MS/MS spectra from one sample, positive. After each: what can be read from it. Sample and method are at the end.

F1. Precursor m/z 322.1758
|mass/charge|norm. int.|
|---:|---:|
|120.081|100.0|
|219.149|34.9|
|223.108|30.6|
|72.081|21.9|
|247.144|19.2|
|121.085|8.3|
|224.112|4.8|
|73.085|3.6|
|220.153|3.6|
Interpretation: [M+H]+ of C16H23N3O4; a weak lead is Val-Phe-Gly, CC(C)C(N)C(=O)NC(Cc1ccccc1)C(=O)NCC(=O)O or something close to it. Class: Polypeptides. RT = 114 s.
Structure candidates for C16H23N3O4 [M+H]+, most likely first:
  46% Val-Phe-Gly, CC(C)C(N)C(=O)NC(Cc1ccccc1)C(=O)NCC(=O)O
  54% something else
Fragment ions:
  247.144: C14H19N2O2+ loss of C2H5NO2
  223.108: C11H15N2O3+ loss of C5H9NO
  219.149: C13H19N2O+
  120.081: C8H10N+
  72.081: C4H10N+

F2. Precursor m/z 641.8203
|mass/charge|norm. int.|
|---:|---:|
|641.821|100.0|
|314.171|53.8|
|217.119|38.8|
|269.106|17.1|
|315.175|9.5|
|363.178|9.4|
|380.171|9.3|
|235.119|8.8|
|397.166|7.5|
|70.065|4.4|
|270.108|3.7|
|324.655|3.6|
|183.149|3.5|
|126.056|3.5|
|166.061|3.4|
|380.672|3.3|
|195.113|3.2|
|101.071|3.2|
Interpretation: Small ions: 101.071 C4H9N2O+, 70.065 C4H8N+. RT = 230 s

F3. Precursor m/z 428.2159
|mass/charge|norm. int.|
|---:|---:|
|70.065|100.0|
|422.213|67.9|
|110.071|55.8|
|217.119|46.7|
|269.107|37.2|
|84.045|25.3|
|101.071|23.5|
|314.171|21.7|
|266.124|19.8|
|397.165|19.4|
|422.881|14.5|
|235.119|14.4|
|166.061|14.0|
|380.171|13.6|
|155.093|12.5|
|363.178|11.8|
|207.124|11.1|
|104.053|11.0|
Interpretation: Small ions: 101.071 C4H9N2O+, 84.045 C4H6NO+, 70.065 C4H8N+. Often a marker: 84.045 (glutamate or glutamine fragment), 70.065 (proline immonium); isomers are possible. RT = 231 s

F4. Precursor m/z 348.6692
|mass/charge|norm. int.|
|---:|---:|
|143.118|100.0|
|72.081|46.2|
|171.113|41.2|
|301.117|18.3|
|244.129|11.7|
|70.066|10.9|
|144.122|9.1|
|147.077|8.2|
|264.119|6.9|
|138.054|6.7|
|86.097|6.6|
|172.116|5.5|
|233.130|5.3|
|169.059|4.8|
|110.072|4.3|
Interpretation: Small ions: 86.097 C5H12N+, 72.081 C4H10N+, 70.066 C4H8N+. RT = 235 s

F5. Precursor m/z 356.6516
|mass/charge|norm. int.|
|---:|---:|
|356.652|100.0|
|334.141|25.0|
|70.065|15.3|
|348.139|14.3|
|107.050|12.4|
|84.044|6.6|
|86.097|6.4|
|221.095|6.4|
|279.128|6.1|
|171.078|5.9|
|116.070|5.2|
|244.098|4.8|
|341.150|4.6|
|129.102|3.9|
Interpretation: Small ions: 116.070 C5H10NO2+, 86.097 C5H12N+, 84.044 C4H6NO+, 70.065 C4H8N+. Often a marker: 86.097 (leucine or isoleucine immonium), 84.044 (glutamate or glutamine fragment), 70.065 (proline immonium); isomers are possible. RT = 236 s

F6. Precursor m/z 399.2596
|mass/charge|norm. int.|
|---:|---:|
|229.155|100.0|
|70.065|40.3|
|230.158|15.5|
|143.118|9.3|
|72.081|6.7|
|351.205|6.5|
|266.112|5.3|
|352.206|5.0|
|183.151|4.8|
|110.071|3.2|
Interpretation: [M+H]+ of C19H34N4O5; a weak lead is CCC(C)C(NC(=O)C1CCCN1C(=O)C(NC(=O)C(C)N)C(C)C)C(=O)O or something close to it. RT = 244 s.
Structure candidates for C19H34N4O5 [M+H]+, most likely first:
  36% CCC(C)C(NC(=O)C1CCCN1C(=O)C(NC(=O)C(C)N)C(C)C)C(=O)O
  3% CC(C)CC(NC(=O)C1CCCN1C(=O)C(NC(=O)C(C)N)C(C)C)C(=O)O (in silico)
  61% something else
Fragment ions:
  351.205: C17H27N4O4+ loss of C2H8O
  229.155: C11H21N2O3+
  183.151: C10H19N2O+
  143.118: C7H15N2O+
  72.081: C4H10N+
  70.065: C4H8N+

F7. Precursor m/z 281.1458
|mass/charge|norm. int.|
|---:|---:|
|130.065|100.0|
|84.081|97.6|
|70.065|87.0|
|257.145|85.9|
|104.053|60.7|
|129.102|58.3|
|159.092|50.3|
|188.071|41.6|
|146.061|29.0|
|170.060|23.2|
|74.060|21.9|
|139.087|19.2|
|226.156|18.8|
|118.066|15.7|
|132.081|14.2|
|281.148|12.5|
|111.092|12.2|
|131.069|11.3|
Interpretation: Small ions: 132.081 C9H10N+, 130.065 C9H8N+, 118.066 C8H8N+, 111.092 C6H11N2+, 84.081 C5H10N+, 74.060 C3H8NO+, 70.065 C4H8N+. Often a marker: 130.065 (indole methylene), 84.081 (lysine or pipecolate immonium), 70.065 (proline immonium); isomers are possible. RT = 256 s

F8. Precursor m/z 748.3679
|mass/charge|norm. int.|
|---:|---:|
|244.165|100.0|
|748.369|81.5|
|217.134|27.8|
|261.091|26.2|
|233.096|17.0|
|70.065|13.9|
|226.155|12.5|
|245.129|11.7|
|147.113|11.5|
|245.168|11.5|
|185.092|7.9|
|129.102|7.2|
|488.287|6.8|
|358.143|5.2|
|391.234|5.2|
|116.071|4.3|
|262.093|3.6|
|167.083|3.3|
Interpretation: [M+H]+ of C35H53N7O9S; probably CSCCC(NC(=O)C(N)CCC(=O)O)C(=O)N1CCCC1C(=O)NC(Cc1ccccc1)C(=O)N1CCCC1C(=O)NC(CCCCN)C(=O)O or a near isomer. RT = 270 s.
Structure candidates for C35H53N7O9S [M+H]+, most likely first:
  77% CSCCC(NC(=O)C(N)CCC(=O)O)C(=O)N1CCCC1C(=O)NC(Cc1ccccc1)C(=O)N1CCCC1C(=O)NC(CCCCN)C(=O)O
  23% something else
Fragment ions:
  748.369: C35H54N7O9S+ (precursor)
  245.129: C14H17N2O2+
  244.165: C11H22N3O3+
  226.155: C11H20N3O2+
  217.134: C13H17N2O+
  185.092: C8H13N2O3+
  147.113: C6H15N2O2+
  129.102: C6H13N2O+
  116.071: C5H10NO2+
  70.065: C4H8N+

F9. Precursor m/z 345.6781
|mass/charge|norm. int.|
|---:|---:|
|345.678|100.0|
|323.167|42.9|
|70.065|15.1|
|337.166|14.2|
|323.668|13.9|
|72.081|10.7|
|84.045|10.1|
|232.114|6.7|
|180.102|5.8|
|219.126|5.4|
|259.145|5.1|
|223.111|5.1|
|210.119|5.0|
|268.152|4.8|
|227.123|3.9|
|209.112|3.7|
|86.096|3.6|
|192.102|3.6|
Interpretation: Small ions: 86.096 C5H12N+, 84.045 C4H6NO+, 72.081 C4H10N+, 70.065 C4H8N+. Often a marker: 84.045 (glutamate or glutamine fragment), 70.065 (proline immonium); isomers are possible. RT = 273 s

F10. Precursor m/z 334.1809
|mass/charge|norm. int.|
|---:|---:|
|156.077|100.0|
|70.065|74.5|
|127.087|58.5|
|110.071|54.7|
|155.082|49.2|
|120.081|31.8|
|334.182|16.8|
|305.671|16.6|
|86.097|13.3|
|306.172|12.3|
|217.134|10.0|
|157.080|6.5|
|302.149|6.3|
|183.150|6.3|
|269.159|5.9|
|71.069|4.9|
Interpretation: Small ions: 86.097 C5H12N+, 70.065 C4H8N+. Often a marker: 70.065 (proline immonium); isomers are possible. RT = 278 s

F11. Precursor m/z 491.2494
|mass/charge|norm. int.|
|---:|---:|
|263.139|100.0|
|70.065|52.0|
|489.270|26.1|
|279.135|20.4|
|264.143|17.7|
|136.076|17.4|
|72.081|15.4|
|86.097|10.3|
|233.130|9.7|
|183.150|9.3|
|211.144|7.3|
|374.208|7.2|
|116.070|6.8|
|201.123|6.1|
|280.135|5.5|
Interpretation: [M+H]+ of C24H34N4O7; a weak lead is CCC(C)C(NC(=O)C(N)CC(=O)O)C(=O)N1CCCC1C(=O)NC(Cc1ccccc1)C(=O)O or something close to it. RT = 279 s.
Structure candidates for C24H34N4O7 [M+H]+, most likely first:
  10% CC(C)C(NC(=O)C(N)CCC(=O)O)C(=O)N1CCCC1C(=O)NC(Cc1ccccc1)C(=O)O (in silico)
  5% CCC(C)C(NC(=O)C(N)CC(=O)O)C(=O)N1CCCC1C(=O)NC(Cc1ccccc1)C(=O)O
  4% CC(C)C(N)C(=O)NC(CCC(=O)O)C(=O)N1CCCC1C(=O)NC(Cc1ccccc1)C(=O)O (in silico)
  81% something else
Fragment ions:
  374.208: C20H28N3O4+
  279.135: C14H19N2O4+
  263.139: C14H19N2O3+
  233.130: C13H17N2O2+
  211.144: C11H19N2O2+
  201.123: C9H17N2O3+
  183.150: C10H19N2O+
  136.076: C8H10NO+
  116.070: C5H10NO2+
  86.097: C5H12N+
  72.081: C4H10N+
  70.065: C4H8N+

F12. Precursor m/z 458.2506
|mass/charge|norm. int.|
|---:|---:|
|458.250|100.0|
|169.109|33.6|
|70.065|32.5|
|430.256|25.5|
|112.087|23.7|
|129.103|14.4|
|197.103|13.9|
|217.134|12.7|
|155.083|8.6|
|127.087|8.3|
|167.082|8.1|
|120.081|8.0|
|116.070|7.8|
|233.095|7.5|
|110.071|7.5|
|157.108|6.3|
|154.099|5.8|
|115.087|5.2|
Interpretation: C22H32N7O4+; most likely C22H31N7O4 as [M+H]+. No structure assigned. Class: Carboxylic acids and derivatives. RT = 319 s.
Structure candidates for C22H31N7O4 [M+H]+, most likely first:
  7% N=C(N)NCCCC1NC(=O)C(Cc2ccccc2)NC(=O)C2CCCN2C(=O)CNC1=O (in silico)
  6% N=C(N)NCCCC1NC(=O)CNC(=O)C2CCCN2C(=O)C(Cc2ccccc2)NC1=O (in silico)
  87% something else
Fragment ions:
  458.250: C22H32N7O4+ (precursor)
  430.256: C21H32N7O3+ loss of CO
  217.134: C13H17N2O+
  197.103: C8H13N4O2+
  169.109: C7H13N4O+
  167.082: C8H11N2O2+
  157.108: C6H13N4O+
  155.083: C7H11N2O2+
  154.099: C7H12N3O+
  129.103: C6H13N2O+
  127.087: C6H11N2O+
  120.081: C8H10N+
  116.070: C5H10NO2+
  115.087: C5H11N2O+
  112.087: C5H10N3+
  110.071: C5H8N3+
  70.065: C4H8N+

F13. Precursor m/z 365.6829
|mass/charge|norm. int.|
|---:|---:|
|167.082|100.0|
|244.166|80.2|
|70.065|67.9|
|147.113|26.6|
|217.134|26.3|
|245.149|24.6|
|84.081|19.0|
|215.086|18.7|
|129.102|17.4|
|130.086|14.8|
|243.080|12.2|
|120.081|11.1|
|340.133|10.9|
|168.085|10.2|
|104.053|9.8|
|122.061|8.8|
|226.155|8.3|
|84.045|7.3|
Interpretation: Small ions: 120.081 C8H10N+, 84.081 C5H10N+, 84.045 C4H6NO+, 70.065 C4H8N+. Often a marker: 84.081 (lysine or pipecolate immonium), 70.065 (proline immonium); isomers are possible. RT = 320 s

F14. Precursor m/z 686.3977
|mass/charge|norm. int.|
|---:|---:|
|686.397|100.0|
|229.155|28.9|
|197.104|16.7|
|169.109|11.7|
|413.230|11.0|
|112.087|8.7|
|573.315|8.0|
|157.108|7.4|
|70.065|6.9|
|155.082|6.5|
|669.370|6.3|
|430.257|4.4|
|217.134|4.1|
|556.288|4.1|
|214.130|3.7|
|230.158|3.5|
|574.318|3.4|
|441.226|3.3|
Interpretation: [M+H]+ of C33H51N9O7; a weak lead is CCC(C)C(NC(=O)C1CCCN1C(=O)C(Cc1ccccc1)NC(=O)C1CCCN1C(=O)CNC(=O)C(N)CCCNC(=N)N)C(=O)O or something close to it. Class: Polypeptides. RT = 320 s.
Structure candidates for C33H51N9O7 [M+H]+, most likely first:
  69% CCC(C)C(NC(=O)C1CCCN1C(=O)C(Cc1ccccc1)NC(=O)C1CCCN1C(=O)CNC(=O)C(N)CCCNC(=N)N)C(=O)O
  31% something else
Fragment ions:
  686.397: C33H52N9O7+ (precursor)
  669.370: C33H49N8O7+ loss of NH3
  229.155: C11H21N2O3+
  217.134: C13H17N2O+
  214.130: C8H16N5O2+
  169.109: C7H13N4O+
  157.108: C6H13N4O+
  155.082: C7H11N2O2+
  112.087: C5H10N3+
  70.065: C4H8N+

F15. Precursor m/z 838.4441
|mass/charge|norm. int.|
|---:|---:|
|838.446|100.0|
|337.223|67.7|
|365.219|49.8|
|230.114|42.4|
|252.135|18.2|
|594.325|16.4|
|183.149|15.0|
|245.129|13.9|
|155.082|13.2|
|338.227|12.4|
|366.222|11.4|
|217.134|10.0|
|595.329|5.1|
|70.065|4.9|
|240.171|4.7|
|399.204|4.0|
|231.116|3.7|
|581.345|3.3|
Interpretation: [M+H]+ of C41H59N9O10; a weak lead is CCC(C)C(NC(=O)C1CCCN1C(=O)CNC(=O)C1CCCN1C(=O)C(Cc1ccccc1)NC(=O)C1CCCN1)C(=O)N1CCCC1C(=O)NC(CC(N)=O)C(=O)O or something close to it. Class: Peptidomimetics. RT = 323 s.
Structure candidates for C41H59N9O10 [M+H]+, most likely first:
  50% CCC(C)C(NC(=O)C1CCCN1C(=O)CNC(=O)C1CCCN1C(=O)C(Cc1ccccc1)NC(=O)C1CCCN1)C(=O)N1CCCC1C(=O)NC(CC(N)=O)C(=O)O
  5% CC(C)CC(NC(=O)C1CCCN1C(=O)CNC(=O)C1CCCN1C(=O)C(Cc1ccccc1)NC(=O)C1CCCN1)C(=O)N1CCCC1C(=O)NC(CC(N)=O)C(=O)O (in silico)
  45% something else
Fragment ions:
  838.446: C41H60N9O10+ (precursor)
  252.135: C12H18N3O3+
  245.129: C14H17N2O2+
  240.171: C12H22N3O2+
  217.134: C13H17N2O+
  183.149: C10H19N2O+
  155.082: C7H11N2O2+
  70.065: C4H8N+

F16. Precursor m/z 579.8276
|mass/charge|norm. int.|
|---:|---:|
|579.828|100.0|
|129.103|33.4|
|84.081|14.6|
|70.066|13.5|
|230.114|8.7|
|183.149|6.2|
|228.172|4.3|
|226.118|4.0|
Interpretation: Small ions: 84.081 C5H10N+, 70.066 C4H8N+. Often a marker: 84.081 (lysine or pipecolate immonium), 70.066 (proline immonium); isomers are possible. RT = 324 s

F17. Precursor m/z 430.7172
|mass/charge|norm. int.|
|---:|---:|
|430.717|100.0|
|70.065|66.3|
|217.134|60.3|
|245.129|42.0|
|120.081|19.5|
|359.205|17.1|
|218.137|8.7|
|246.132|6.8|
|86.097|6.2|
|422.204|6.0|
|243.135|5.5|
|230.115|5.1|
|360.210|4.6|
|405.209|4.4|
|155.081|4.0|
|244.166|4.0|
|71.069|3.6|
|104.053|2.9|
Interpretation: Small ions: 120.081 C8H10N+, 86.097 C5H12N+, 70.065 C4H8N+. Often a marker: 120.081 (phenylalanine immonium), 70.065 (proline immonium); isomers are possible. RT = 326 s

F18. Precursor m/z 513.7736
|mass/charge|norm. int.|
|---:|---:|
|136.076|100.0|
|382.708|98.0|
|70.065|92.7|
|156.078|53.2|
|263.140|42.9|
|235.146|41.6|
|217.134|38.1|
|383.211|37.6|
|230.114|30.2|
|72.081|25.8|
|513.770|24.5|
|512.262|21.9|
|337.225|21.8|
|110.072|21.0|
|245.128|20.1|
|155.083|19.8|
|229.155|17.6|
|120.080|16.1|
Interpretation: Small ions: 72.081 C4H10N+, 70.065 C4H8N+. Often a marker: 70.065 (proline immonium); isomers are possible. RT = 340 s

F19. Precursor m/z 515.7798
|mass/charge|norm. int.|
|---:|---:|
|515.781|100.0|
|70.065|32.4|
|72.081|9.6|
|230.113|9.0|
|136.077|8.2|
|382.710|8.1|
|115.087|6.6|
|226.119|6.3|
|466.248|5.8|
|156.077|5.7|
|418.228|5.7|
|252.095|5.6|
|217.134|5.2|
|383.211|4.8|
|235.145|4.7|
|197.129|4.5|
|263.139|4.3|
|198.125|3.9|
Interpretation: Small ions: 115.087 C5H11N2O+, 72.081 C4H10N+, 70.065 C4H8N+. Often a marker: 70.065 (proline immonium); isomers are possible. RT = 341 s

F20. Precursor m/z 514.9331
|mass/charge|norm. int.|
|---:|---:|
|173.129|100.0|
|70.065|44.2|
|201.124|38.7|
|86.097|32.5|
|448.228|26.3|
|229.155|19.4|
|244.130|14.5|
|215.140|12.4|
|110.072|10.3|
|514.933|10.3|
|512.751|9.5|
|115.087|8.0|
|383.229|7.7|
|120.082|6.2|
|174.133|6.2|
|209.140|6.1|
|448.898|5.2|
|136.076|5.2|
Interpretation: Small ions: 120.082 C8H10N+, 115.087 C5H11N2O+, 86.097 C5H12N+, 70.065 C4H8N+. Often a marker: 86.097 (leucine or isoleucine immonium), 70.065 (proline immonium); isomers are possible. RT = 364 s

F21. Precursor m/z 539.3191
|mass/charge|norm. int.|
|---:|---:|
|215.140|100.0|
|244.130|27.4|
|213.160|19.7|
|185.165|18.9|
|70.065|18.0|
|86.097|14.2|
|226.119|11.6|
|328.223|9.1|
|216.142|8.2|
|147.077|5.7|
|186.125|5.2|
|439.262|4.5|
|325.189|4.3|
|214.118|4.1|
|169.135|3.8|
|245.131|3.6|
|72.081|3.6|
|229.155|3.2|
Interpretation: Small ions: 86.097 C5H12N+, 70.065 C4H8N+. Often a marker: 70.065 (proline immonium); isomers are possible. RT = 365 s

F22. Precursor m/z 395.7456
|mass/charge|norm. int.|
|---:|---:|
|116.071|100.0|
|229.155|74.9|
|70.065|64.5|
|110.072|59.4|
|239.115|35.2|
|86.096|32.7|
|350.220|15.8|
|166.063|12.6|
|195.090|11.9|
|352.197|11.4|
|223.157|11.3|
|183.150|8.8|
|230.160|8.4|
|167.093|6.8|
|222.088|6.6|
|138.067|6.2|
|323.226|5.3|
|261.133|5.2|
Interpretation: Small ions: 116.071 C5H10NO2+, 86.096 C5H12N+, 70.065 C4H8N+. Often a marker: 86.096 (leucine or isoleucine immonium), 70.065 (proline immonium); isomers are possible. RT = 365 s

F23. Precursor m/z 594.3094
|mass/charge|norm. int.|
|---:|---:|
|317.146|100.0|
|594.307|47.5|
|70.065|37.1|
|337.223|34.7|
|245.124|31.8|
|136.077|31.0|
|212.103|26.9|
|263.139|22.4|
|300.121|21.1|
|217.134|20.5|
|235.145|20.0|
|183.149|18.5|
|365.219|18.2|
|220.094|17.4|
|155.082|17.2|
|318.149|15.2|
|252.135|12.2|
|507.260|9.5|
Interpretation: Small ions: 70.065 C4H8N+. Often a marker: 70.065 (proline immonium); isomers are possible. RT = 368 s

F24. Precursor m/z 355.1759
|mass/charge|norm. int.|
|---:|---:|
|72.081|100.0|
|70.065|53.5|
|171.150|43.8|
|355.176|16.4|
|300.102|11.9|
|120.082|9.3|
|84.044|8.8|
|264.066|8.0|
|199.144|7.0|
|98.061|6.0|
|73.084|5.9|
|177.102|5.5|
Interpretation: C19H23N4O3+; most likely C19H22N4O3 as [M+H]+. No structure assigned. RT = 371 s.
Fragment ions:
  355.176: C19H23N4O3+ (precursor)
  177.102: C10H13N2O+
  120.082: C8H10N+
  98.061: C5H8NO+
  84.044: C4H6NO+
  72.081: C4H10N+
  70.065: C4H8N+

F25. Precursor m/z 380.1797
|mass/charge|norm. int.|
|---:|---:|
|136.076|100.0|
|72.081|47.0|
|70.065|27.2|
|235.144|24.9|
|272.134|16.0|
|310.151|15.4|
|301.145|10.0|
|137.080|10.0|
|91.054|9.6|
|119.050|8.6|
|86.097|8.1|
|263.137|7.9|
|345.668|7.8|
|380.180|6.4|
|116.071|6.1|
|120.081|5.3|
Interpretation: Best ion formula, uncertain: C18H26N3O6+. This spectrum alone may not be enough to confirm it. RT = 374 s.
Structure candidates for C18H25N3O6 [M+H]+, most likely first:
  21% Val-Asp-Phe, CC(C)C(N)C(=O)NC(CC(=O)O)C(=O)NC(Cc1ccccc1)C(=O)O
  79% something else
Fragment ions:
  380.180: C18H26N3O6+ (precursor)
  235.144: C13H19N2O2+
  136.076: C8H10NO+
  120.081: C8H10N+
  119.050: C8H7O+
  116.071: C5H10NO2+
  91.054: C7H7+
  86.097: C5H12N+
  72.081: C4H10N+
  70.065: C4H8N+

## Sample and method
Species: Burkholderia
Instrument: impact
Run details: extract: solid-phase extraction; medium: LB; time: 24 h; strain: Burkholderia cenocepacia J2315
Title: Burkholderia trimethoprim LB
Keywords: Burkholderia, Trimethoprim
MassIVE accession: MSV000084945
